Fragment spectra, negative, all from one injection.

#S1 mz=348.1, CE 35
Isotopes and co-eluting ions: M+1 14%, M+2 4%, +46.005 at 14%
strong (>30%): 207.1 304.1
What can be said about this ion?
[M-H]- of C16H19N3O4S; a weak lead is Ampicillin, CC1(C)SC2C(NC(=O)C(N)c3ccccc3)C(=O)N2C1C(=O)O or something close to it. This scan alone may not settle the call. Estimated probability 0.68. RT = 32.3 min.
Candidates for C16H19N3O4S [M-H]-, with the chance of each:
  Ampicillin, CC1(C)SC2C(NC(=O)C(N)c3ccccc3)C(=O)N2C1C(=O)O 0.68
  Penicillin T, CC1(C)SC2C(NC(=O)Cc3ccc(N)cc3)C(=O)N2C1C(=O)O 0.03
  none of these 0.29

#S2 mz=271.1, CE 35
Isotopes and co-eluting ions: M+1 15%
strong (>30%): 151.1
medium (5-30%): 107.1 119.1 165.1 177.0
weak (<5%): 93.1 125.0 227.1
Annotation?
Best ion formula, uncertain: C15H11O5-. This scan alone may not settle the call. RT = 31.3 min

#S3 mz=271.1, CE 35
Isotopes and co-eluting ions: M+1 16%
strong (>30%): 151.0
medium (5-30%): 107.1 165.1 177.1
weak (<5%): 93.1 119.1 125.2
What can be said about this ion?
Best ion formula, uncertain: C15H11O5-. This scan alone may not settle the call. RT = 31.2 min

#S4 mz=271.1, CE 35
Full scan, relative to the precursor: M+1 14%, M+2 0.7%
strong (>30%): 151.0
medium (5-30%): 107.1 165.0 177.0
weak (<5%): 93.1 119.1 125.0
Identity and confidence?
Best ion formula, uncertain: C15H11O5-. This scan alone may not settle the call. RT = 31.4 min

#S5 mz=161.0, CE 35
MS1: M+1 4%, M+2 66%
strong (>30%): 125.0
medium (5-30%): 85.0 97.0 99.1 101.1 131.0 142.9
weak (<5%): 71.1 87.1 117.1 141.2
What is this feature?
Best ion formula, uncertain: C6H3Cl2O-. May be an in-source fragment. RT = 31.9 min

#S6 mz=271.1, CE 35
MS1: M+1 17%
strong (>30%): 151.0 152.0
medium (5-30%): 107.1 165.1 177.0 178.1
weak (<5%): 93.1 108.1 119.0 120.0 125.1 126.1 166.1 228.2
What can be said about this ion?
Best ion formula, uncertain: C15H11O5-. This scan alone may not settle the call. RT = 31.3 min

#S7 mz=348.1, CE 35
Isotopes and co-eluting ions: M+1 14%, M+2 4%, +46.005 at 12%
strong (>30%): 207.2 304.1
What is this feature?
Best ion formula, uncertain: C16H18N3O4S-. This scan alone may not settle the call. RT = 32.2 min

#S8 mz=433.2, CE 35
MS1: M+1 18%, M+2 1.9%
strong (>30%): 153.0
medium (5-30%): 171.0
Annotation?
Best ion formula, uncertain: C21H38O7P-. This scan alone may not settle the call. RT = 32.5 min

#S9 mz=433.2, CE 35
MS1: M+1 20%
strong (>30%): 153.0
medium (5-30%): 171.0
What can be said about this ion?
Best ion formula, uncertain: C21H38O7P-. This scan alone may not settle the call. RT = 32.5 min

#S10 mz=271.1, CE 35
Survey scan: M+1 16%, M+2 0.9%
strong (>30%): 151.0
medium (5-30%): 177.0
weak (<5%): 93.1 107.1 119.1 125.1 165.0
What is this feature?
Best ion formula, uncertain: C15H11O5-. This scan alone may not settle the call. RT = 31.3 min

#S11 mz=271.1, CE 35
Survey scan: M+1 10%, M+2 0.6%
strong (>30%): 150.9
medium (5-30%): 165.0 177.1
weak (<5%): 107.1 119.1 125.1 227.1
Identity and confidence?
Best ion formula, uncertain: C15H11O5-. This scan alone may not settle the call. RT = 31.4 min

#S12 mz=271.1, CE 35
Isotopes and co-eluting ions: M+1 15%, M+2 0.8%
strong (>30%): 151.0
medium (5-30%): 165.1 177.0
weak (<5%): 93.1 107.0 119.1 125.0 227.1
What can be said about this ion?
Best ion formula, uncertain: C15H11O5-. This scan alone may not settle the call. RT = 31.3 min

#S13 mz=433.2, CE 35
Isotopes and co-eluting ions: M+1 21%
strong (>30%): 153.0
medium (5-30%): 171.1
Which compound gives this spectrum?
Best ion formula, uncertain: C21H38O7P-. This scan alone may not settle the call. RT = 32.4 min

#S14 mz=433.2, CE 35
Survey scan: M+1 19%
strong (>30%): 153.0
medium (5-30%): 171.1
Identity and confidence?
Best ion formula, uncertain: C21H38O7P-. This scan alone may not settle the call. RT = 32.4 min

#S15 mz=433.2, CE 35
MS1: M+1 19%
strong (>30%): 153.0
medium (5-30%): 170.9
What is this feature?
Best ion formula, uncertain: C21H38O7P-. This scan alone may not settle the call. RT = 32.0 min

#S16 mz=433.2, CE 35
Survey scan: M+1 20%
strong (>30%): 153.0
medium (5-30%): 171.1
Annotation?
Best ion formula, uncertain: C21H38O7P-. This scan alone may not settle the call. RT = 32.2 min

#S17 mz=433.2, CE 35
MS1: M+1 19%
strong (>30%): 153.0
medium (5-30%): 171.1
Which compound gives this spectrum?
Best ion formula, uncertain: C21H38O7P-. This scan alone may not settle the call. RT = 32.2 min

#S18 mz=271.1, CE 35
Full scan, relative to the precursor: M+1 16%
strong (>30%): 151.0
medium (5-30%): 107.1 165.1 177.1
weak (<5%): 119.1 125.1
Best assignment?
Best ion formula, uncertain: C15H11O5-. This scan alone may not settle the call. RT = 31.4 min

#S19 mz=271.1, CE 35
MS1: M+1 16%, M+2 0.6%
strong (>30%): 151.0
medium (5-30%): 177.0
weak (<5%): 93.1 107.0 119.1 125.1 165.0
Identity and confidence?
Best ion formula, uncertain: C15H11O5-. RT = 31.2 min

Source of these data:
Listed for the study as a whole: Jatropha curcas, blank sample
MS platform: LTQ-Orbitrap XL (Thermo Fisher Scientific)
Sample metadata: organism: Jatropha curcas; dev stage: stage 1 (female flower-buds); tissue: fruit
Data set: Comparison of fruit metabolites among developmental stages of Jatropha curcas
